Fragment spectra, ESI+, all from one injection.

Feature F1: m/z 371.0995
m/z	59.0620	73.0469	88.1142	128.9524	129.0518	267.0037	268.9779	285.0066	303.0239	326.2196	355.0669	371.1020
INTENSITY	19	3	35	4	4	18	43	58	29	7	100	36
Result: Likely siloxane background ion. Observed at 3.0 min.

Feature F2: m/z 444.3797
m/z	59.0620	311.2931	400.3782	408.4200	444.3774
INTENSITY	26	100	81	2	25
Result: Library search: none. Formula candidates: C24H50N3O4+ 0.22. Observed at 3.0 min.

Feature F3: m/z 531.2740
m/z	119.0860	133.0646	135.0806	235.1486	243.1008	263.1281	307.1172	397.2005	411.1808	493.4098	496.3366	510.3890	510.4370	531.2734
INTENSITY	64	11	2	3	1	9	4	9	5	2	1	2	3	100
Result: Ion formula probably C33H39O6+. Another ion of the same compound would help confirm this. Observed at 3.0 min.
Assigned peaks: 531.2734 = precursor; 411.1808 = C24H27O6+; 397.2005 = C24H29O5+; 307.1172 = C16H19O6+; 263.1281 = C15H19O4+; 235.1486 = C18H19+; 133.0646 = C9H9O+; 119.0860 = C9H11+

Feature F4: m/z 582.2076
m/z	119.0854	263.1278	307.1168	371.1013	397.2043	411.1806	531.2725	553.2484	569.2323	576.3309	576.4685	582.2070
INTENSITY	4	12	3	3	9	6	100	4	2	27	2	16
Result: Likely siloxane background ion. A better scan would help confirm this. Observed at 3.1 min.

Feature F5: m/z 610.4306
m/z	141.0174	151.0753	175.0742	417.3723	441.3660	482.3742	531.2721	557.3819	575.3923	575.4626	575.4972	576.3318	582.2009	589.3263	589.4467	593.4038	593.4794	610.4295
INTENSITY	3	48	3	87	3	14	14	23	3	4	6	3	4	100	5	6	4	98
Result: Likely formula C34H56O8 ([M+NH4]+, ion C34H60NO8+). Likely class: Prenol lipids. Observed at 3.1 min.
Assigned peaks: 610.4295 = precursor; 593.4038 = C34H57O8+ (loss of NH3); 557.3819 = C34H53O6+ (loss of 2 H2O + NH3); 482.3742 = C32H50O3+•; 417.3723 = C28H49O2+; 151.0753 = C9H11O2+
Candidates for C34H56O8 [M+NH4]+, with the chance of each: 0.18 Cc1c(OC2OC(C(=O)O)C(O)C(O)C2O)cc2c(c1C)OC(C)(CCCC(C)CCCC(C)CCCC(C)C)CC2 (in silico); 0.82 other

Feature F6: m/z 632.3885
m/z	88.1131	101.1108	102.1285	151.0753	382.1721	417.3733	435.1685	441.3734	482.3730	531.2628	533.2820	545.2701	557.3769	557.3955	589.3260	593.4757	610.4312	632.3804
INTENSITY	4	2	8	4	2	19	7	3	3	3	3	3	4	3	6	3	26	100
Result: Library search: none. No formula scored well. Small ions: 102.1285 C6H16N+, 88.1131 C5H14N+. Observed at 3.1 min.

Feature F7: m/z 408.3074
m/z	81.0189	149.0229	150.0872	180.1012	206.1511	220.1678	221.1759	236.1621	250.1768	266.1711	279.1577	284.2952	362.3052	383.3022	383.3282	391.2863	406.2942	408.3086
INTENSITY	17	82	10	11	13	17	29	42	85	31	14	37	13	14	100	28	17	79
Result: Ion formula probably C22H43NNaO4+. Observed at 3.1 min.
Assigned peaks: 408.3086 = precursor; 362.3052 = C21H41NNaO2+ (loss of CH2O2); 284.2952 = C18H38NO+; 279.1577 = C14H24NaO4+; 250.1768 = C13H25NNaO2+; 236.1621 = C12H23NNaO2+; 221.1759 = C11H25O4+; 220.1678 = C12H23NNaO+; 206.1511 = C11H21NNaO+; 180.1012 = C10H14NO2+; 81.0189 = CH5O4+

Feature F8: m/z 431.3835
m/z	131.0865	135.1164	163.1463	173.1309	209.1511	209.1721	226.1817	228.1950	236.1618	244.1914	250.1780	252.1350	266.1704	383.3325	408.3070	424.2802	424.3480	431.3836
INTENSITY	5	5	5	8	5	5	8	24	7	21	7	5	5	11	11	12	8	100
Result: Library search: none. No formula scored well. Small ions: 135.1164 C10H15+, 131.0865 C10H11+. Observed at 3.1 min.

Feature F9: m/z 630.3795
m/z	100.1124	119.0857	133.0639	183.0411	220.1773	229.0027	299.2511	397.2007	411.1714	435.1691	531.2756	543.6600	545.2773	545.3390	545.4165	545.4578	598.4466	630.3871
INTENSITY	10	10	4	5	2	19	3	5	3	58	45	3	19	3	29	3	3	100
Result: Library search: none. No formula scored well. Small ions: 119.0857 C9H11+, 100.1124 C6H14N+. Observed at 3.1 min.

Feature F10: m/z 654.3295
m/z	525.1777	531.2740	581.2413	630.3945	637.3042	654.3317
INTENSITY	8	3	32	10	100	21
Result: Tentatively CC(C)(C)c1ccc(OP2(=O)OCC3(CO2)COP(=O)(Oc2ccc(C(C)(C)C)cc2C(C)(C)C)OC3)c(C(C)(C)C)c1 (C33H50O8P2, [M+NH4]+). Observed at 3.1 min.
Assigned peaks: 654.3317 = precursor; 637.3042 = C33H51O8P2+ (loss of NH3); 581.2413 = C29H43O8P2+ (loss of C4H11N); 525.1777 = C25H35O8P2+
Candidates for C33H50O8P2 [M+NH4]+, with the chance of each: 0.62 CC(C)(C)c1ccc(OP2(=O)OCC3(CO2)COP(=O)(Oc2ccc(C(C)(C)C)cc2C(C)(C)C)OC3)c(C(C)(C)C)c1; 0.38 other

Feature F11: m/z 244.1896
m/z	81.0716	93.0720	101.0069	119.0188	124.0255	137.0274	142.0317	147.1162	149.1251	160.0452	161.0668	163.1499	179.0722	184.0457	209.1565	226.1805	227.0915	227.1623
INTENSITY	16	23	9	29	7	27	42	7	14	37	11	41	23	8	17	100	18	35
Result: The ion is C13H26NO3+. Much of the strong signal is not assigned to this ion. Observed at 3.1 min.

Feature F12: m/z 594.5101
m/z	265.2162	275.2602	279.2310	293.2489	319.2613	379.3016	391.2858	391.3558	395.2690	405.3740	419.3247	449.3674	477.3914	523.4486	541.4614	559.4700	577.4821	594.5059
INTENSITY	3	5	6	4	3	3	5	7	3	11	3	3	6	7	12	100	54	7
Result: Likely formula C36H64O5 ([M+NH4]+, ion C36H68NO5+). Observed at 3.1 min.
Assigned peaks: 594.5059 = precursor; 577.4821 = C36H65O5+ (loss of NH3); 559.4700 = C36H63O4+ (loss of H2O + NH3); 541.4614 = C36H61O3+ (loss of 2 H2O + NH3); 523.4486 = C36H59O2+ (loss of H9NO3); 405.3740 = C27H49O2+; 391.3558 = C26H47O2+; 293.2489 = C19H33O2+; 279.2310 = C18H31O2+; 275.2602 = C16H35O3+

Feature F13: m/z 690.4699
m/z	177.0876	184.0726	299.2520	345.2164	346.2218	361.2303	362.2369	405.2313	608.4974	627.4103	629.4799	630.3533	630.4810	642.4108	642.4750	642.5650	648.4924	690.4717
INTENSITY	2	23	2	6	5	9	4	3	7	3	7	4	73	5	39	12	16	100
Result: Ion formula probably C36H69NO9P+. Observed at 3.2 min.

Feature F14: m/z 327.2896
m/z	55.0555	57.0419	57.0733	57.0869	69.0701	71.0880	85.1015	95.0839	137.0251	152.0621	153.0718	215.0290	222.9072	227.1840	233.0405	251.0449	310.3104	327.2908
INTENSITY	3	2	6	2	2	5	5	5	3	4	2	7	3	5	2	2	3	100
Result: Ion formula probably C20H39O3+. Observed at 3.2 min.

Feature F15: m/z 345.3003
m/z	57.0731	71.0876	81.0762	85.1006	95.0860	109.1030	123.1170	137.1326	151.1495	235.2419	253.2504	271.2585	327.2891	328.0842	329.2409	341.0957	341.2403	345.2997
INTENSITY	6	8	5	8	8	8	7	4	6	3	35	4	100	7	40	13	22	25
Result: The ion is C20H41O4+. A better scan would help confirm this. Observed at 3.2 min.

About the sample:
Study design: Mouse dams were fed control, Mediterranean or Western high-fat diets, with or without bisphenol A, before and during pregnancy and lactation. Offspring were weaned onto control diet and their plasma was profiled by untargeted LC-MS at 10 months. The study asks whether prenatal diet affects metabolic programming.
Sample metadata: run type: pooled QC
Data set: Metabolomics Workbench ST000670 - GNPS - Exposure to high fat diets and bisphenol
